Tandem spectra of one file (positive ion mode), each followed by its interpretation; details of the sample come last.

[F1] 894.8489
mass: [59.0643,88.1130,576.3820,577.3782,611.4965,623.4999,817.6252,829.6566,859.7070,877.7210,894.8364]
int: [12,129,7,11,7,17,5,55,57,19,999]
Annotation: Tentative composition C56H112NO6+. This scan alone may not settle the call. Eluted at 10.5 min.

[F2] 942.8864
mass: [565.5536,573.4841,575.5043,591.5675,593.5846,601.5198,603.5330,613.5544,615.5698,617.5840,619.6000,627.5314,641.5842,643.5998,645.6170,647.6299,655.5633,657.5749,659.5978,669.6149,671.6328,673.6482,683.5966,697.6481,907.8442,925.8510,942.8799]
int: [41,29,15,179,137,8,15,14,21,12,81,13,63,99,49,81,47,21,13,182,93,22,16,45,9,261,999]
annotation: ["C37H73O3+","C37H65O4+","C37H67O4+","C39H75O3+","C39H77O3+",null,"C39H71O4+","C41H73O3+","C41H75O3+","C41H77O3+","C41H79O3+",null,"C43H77O3+","C43H79O3+","C43H81O3+","C43H83O3+",null,null,"C43H79O4+","C45H81O3+","C45H83O3+","C45H85O3+",null,"C47H85O3+",null,"C61H113O5+","precursor"]
Annotation: Tentative composition C61H116NO5+. This ion alone may not settle the call. Eluted at 11.2 min.

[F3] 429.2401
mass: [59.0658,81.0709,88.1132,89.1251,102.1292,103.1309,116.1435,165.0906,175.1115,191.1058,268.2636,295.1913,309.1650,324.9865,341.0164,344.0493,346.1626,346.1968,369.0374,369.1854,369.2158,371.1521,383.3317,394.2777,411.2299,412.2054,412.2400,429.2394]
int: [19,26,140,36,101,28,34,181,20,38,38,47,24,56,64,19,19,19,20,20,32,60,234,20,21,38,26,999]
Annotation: Small ions: 116.1435 C7H18N+, 88.1132 C5H14N+, 81.0709 C6H9+. Formula: undetermined. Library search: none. Eluted at 11.2 min.

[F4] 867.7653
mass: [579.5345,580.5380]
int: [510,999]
annotation: ["C37H71O4+",null]
Annotation: Tentative composition C53H103O8+. Eluted at 10.9 min.

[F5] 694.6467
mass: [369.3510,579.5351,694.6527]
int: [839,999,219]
annotation: ["C27H45+","C40H69NO+•","precursor"]
Annotation: Tentative composition C47H84NO2+. Class: Steroids and steroid derivatives. Eluted at 11.0 min.

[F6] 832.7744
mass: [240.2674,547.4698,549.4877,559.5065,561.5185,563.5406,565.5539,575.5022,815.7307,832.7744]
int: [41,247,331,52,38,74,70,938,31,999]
annotation: ["C16H34N+","C35H63O4+","C35H65O4+","C37H67O3+",null,"C37H71O3+","C37H73O3+","C37H67O4+",null,"precursor"]
Annotation: Likely formula C53H98O5 ([M+NH4]+, ion C53H102NO5+). Class: Glycerolipids. Eluted at 10.7 min.

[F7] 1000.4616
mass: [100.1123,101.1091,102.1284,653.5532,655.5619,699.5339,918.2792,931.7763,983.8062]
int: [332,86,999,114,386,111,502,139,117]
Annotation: Small ions: 102.1284 C6H16N+, 100.1123 C6H14N+. Formula: undetermined. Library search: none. Eluted at 10.4 min.

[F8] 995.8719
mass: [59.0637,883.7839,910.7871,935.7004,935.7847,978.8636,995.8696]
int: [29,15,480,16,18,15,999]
annotation: [null,null,"C58H104NO6+",null,null,null,"precursor"]
Annotation: Tentative composition C63H115N2O6+. This ion alone may not settle the call. Eluted at 10.8 min.

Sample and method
Source: Homo sapiens
Material: cultured cells
Genotype: scrambled shRNA control
Strain: GSC 8-11
Project: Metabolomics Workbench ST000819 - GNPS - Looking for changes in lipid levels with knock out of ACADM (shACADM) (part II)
